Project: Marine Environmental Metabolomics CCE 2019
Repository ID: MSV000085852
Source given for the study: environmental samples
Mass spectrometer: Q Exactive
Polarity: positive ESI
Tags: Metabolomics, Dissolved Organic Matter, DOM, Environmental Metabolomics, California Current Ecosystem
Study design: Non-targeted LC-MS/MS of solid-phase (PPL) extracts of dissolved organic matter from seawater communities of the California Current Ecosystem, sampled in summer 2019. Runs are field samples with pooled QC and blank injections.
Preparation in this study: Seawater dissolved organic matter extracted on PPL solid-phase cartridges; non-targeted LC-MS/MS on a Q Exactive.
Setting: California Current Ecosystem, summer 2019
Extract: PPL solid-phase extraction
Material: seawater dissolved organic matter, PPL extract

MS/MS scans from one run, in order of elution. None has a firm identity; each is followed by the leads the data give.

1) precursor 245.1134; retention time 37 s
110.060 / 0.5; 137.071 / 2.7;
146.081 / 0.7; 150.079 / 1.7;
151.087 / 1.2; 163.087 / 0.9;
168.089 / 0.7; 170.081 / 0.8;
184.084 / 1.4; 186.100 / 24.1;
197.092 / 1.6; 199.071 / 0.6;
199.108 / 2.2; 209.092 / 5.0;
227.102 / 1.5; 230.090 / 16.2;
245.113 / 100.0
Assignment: Likely Palythine, COC1=C(NCC(=O)O)CC(O)(CO)CC1=N (C10H16N2O5, [M+H]+). Class: Carboxylic acids and derivatives. Estimated probability 0.79.
Peak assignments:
  245.113 = C10H17N2O5+ precursor
  230.090 = C9H14N2O5+•
  209.092 = C10H13N2O3+ (2 H2O lost)
  199.108 = C9H15N2O3+ (CH2O2 lost)
  197.092 = C9H13N2O3+ (CH4O2 lost)
  151.087 = C8H11N2O+ (C2H6O4 lost)
  137.071 = C7H9N2O+
Structure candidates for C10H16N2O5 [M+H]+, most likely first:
  Palythine, COC1=C(NCC(=O)O)CC(O)(CO)CC1=N (0.79)
  not listed (0.21)

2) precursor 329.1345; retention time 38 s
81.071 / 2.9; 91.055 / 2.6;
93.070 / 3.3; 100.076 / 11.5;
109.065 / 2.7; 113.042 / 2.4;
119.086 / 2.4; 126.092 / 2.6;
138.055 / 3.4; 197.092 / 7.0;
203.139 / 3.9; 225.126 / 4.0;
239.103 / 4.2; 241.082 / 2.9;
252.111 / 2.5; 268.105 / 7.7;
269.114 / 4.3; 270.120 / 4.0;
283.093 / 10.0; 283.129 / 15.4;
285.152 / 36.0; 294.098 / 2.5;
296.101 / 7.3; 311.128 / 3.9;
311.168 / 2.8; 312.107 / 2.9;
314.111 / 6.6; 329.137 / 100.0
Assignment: Ion C14H21N2O7+, likely [M+H]+ of C14H20N2O7; structure open. Class: Carboxylic acids and derivatives. Estimated probability 0.95.
Peak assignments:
  329.137 = C14H21N2O7+ precursor
  314.111 = C13H18N2O7+•
  296.101 = C13H16N2O6+•
  294.098 = C14H16NO6+ (H2O + NH3 lost)
  283.129 = C13H19N2O5+ (CH2O2 lost)
  283.093 = C12H15N2O6+ (C2H6O lost)
  269.114 = C12H17N2O5+ (C2H4O2 lost)
  268.105 = C12H16N2O5+•
  241.082 = C10H13N2O5+ (C4H8O2 lost)
  239.103 = C11H15N2O4+ (C3H6O3 lost)
  197.092 = C9H13N2O3+
  138.055 = C7H8NO2+
  126.092 = C7H12NO+
  119.086 = C9H11+
  109.065 = C7H9O+
  100.076 = C5H10NO+
  93.070 = C7H9+
  91.055 = C7H7+
  81.071 = C6H9+
Structure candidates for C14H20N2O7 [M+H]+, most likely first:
  CC=C(NC1=C(OC)C(=NCC(=O)O)CC(O)(CO)C1)C(=O)O (0.23)
  COC1=C(NCC(=O)O)CC(=CO)C=C1NC(C(=O)O)C(C)O (0.04)
  not listed (0.73)

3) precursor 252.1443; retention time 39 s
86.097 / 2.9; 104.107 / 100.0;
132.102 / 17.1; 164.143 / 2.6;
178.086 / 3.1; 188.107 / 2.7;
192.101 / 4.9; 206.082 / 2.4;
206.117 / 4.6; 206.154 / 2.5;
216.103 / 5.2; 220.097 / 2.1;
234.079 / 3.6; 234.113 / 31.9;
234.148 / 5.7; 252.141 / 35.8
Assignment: Ion C10H22NO6+, likely [M]+ of C10H22NO6; structure open. This scan alone may not settle the call. Estimated probability 0.74.
Peak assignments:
  132.102 = C6H14NO2+
  104.107 = C5H14NO+
Structure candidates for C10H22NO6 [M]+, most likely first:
  C[N+](C)(C)CCOC(=O)C(O)C(O)C(O)CO (in silico) (0.14)
  not listed (0.86)
